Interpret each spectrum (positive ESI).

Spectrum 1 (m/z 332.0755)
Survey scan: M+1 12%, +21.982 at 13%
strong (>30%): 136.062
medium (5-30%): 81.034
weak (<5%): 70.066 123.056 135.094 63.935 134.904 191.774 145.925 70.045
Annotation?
Likely Deoxyadenosine monophosphate, Nc1ncnc2c1ncn2C1CC(O)C(COP(=O)(O)O)O1 (C10H14N5O6P, [M+H]+). RT 113 s. CE 35.
Ranked candidates for C10H14N5O6P [M+H]+: Deoxyadenosine monophosphate, Nc1ncnc2c1ncn2C1CC(O)C(COP(=O)(O)O)O1 88%; something else 12%
Annotated peaks: 81.034 = C5H5O+; 136.062 = C5H6N5+ protonated adenine

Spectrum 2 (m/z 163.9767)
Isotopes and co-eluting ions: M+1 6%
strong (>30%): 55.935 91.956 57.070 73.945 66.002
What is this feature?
Likely inorganic or metal-containing ion. RT 114 s. CE 35.

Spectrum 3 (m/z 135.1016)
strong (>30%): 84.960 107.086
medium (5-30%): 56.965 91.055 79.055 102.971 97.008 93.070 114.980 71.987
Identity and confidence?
Ion formula probably C6H15O3+. Much of the strong signal is not assigned to this ion. The spectrum may be mixed. RT 114 s. CE 35.

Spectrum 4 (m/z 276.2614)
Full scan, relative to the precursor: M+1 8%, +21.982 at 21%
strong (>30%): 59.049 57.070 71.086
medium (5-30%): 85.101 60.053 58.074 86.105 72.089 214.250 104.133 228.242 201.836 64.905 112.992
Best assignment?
Likely formula C16H34O3 ([M+H]+, ion C16H35O3+). What was isolated is the M+1 isotope of that ion. RT 114 s. CE 35.

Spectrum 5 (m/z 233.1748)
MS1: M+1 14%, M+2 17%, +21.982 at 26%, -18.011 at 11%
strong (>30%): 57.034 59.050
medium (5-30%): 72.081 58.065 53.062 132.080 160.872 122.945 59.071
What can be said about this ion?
Likely formula C12H24O4 ([M+H]+, ion C12H25O4+). This scan alone may not settle the call. RT 115 s. CE 35.
Annotated peaks: 57.034 = C3H5O+; 59.050 = C3H7O+

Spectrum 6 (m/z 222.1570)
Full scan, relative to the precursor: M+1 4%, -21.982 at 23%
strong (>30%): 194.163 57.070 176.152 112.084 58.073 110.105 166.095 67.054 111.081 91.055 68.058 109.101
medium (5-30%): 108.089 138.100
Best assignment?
The ion is C14H21O2+. What was isolated is the M+1 isotope of that ion. RT 115 s. CE 35.

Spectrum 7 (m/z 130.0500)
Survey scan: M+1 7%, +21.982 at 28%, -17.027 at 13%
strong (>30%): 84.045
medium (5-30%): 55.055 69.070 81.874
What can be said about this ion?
Likely formula C5H7NO3 ([M+H]+, ion C5H8NO3+). RT 115 s. CE 35.
Ranked candidates for C5H7NO3 [M+H]+: Pyroglutamic acid, O=C1CCC(C(=O)O)N1 11%; something else 89%
Annotated peaks: 55.055 = C4H7+; 84.045 = C4H6NO+

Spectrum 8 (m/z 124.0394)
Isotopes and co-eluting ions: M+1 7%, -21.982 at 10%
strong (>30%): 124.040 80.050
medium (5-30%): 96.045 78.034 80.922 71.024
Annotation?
Tentatively nicotinic acid, O=C(O)c1cccnc1 or a related isomer (C6H5NO2, [M+H]+). Likely class: Pyridines and derivatives. RT 115 s. CE 35.
Ranked candidates for C6H5NO2 [M+H]+: nicotinic acid, O=C(O)c1cccnc1 48%; Isonicotinic acid, O=C(O)c1ccncc1 20%; something else 32%
Annotated peaks: 78.034 = C5H4N+; 80.050 = C5H6N+; 96.045 = C5H6NO+; 124.040 = C6H6NO2+ (precursor)

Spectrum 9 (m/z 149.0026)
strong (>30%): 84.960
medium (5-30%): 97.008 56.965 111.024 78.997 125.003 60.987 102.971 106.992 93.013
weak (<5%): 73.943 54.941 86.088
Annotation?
Reads as calcium adduct ion (CaC5H5N2O+). The spectrum may be mixed. RT 115 s. CE 35.

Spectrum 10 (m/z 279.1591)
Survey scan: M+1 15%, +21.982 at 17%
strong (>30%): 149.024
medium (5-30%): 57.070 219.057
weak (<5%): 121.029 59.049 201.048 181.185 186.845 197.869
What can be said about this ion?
[M+H]+ of C16H22O4; probably Dibutyl phthalate, CCCCOC(=O)c1ccccc1C(=O)OCCCC or a near isomer. Likely class: Benzene and substituted derivatives. RT 116 s. CE 35.
Ranked candidates for C16H22O4 [M+H]+: Dibutyl phthalate, CCCCOC(=O)c1ccccc1C(=O)OCCCC 82%; Diisobutyl phthalate, CC(C)COC(=O)c1ccccc1C(=O)OCC(C)C 6%; something else 12%
Annotated peaks: 57.070 = C4H9+; 149.024 = C8H5O3+

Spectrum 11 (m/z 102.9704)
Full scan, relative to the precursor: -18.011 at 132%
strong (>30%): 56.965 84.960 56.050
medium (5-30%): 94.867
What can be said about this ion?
Likely inorganic or metal-containing ion. This scan alone may not settle the call. RT 117 s. CE 35.

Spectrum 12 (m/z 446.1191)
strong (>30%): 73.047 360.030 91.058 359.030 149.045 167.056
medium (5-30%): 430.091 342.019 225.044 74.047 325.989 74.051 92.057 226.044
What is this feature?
Likely siloxane background ion. RT 118 s. CE 35.

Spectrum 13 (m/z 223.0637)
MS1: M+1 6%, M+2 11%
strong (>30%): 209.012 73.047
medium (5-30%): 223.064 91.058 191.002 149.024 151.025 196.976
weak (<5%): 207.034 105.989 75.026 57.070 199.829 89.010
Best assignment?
Likely metal adduct ion. RT 118 s. CE 35.

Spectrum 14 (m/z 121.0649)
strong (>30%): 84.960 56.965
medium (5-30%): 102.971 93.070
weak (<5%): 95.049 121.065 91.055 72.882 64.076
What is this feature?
Ion formula probably C8H9O+. The call may need more than this one scan. Much of the strong signal is not assigned to this ion. The spectrum may be mixed. RT 118 s. CE 35.

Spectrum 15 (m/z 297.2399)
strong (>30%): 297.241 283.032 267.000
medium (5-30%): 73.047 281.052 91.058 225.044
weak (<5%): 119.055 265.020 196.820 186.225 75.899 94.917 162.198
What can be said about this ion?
The ion is C16H34NaO3+. Another ion of the same compound would help confirm this. Much of the strong signal is not assigned to this ion. The spectrum may be mixed. RT 118 s. CE 35.

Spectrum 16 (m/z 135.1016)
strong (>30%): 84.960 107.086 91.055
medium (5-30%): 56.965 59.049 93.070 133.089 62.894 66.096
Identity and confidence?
Ion formula probably C6H15O3+. Much of the strong signal is not assigned to this ion. The spectrum may be mixed. RT 118 s. CE 35.

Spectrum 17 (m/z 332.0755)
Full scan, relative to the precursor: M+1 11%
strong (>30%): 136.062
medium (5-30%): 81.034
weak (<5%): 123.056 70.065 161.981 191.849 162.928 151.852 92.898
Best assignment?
Likely Deoxyadenosine monophosphate, Nc1ncnc2c1ncn2C1CC(O)C(COP(=O)(O)O)O1 (C10H14N5O6P, [M+H]+). RT 119 s. CE 35.
Ranked candidates for C10H14N5O6P [M+H]+: Deoxyadenosine monophosphate, Nc1ncnc2c1ncn2C1CC(O)C(COP(=O)(O)O)O1 88%; something else 12%
Annotated peaks: 81.034 = C5H5O+; 123.056 = C6H7N2O+; 136.062 = C5H6N5+ protonated adenine

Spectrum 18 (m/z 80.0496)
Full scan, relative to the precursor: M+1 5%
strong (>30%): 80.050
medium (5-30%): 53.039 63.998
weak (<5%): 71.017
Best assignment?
The ion is C5H6N+. Possibly formed in the source. RT 119 s. CE 35.

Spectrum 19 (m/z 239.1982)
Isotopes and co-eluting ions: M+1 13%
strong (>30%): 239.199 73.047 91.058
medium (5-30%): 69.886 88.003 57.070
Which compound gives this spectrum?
Likely siloxane background ion. RT 120 s. CE 35.

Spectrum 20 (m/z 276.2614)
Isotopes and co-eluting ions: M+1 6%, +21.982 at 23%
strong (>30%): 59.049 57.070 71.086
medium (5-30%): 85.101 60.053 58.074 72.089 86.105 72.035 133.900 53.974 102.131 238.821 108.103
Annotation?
Likely formula C16H34O3 ([M+H]+, ion C16H35O3+). What was isolated is the M+1 isotope of that ion. RT 120 s. CE 35.

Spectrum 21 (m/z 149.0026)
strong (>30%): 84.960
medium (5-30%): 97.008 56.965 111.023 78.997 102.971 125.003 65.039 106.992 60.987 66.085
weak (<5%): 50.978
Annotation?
Reads as calcium adduct ion (CaC5H5N2O+). The spectrum may be mixed. RT 121 s. CE 35.

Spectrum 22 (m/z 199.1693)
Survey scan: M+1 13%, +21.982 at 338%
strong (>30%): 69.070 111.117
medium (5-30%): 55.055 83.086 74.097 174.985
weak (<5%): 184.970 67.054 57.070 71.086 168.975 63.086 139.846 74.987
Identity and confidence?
Likely formula C12H22O2 ([M+H]+, ion C12H23O2+). RT 122 s. CE 35.
Annotated peaks: 55.055 = C4H7+; 69.070 = C5H9+; 83.086 = C6H11+; 111.117 = C8H15+

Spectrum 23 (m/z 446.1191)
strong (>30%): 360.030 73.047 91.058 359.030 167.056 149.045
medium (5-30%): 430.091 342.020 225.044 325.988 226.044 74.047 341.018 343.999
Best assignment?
Likely siloxane background ion. RT 123 s. CE 35.

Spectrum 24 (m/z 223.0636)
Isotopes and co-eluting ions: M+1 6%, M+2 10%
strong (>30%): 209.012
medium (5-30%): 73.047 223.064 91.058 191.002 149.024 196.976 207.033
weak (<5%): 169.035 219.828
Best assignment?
Likely metal adduct ion. RT 123 s. CE 35.

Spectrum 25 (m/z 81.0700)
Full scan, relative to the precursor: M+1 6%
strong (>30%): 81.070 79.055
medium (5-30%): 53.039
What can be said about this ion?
The ion is C6H9+. RT 123 s. CE 35.

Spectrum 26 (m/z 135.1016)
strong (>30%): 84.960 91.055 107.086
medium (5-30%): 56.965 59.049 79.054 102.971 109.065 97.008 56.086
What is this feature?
Ion formula probably C6H15O3+. Much of the strong signal is not assigned to this ion. The spectrum may be mixed. RT 124 s. CE 35.

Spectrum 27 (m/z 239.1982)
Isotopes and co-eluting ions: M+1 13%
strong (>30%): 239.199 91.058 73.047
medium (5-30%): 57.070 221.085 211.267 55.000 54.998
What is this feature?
Likely siloxane background ion. RT 125 s. CE 35.

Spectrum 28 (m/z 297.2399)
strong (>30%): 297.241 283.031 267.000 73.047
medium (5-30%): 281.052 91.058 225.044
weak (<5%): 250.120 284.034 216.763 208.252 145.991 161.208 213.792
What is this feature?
The ion is C16H34NaO3+. Another ion of the same compound would help confirm this. Much of the strong signal is not assigned to this ion. The spectrum may be mixed. RT 125 s. CE 35.

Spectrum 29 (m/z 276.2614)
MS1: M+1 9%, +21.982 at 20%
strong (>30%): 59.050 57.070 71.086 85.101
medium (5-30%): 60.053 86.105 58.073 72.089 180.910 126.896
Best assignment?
Likely formula C16H34O3 ([M+H]+, ion C16H35O3+). What was isolated is the M+1 isotope of that ion. RT 125 s. CE 35.

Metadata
Organism: Vibrio cholerae
Acquired on: Thermo Fusion Orbitrap
Material: bacterial cells
Strain: N16961 background
Method: rp pos
Run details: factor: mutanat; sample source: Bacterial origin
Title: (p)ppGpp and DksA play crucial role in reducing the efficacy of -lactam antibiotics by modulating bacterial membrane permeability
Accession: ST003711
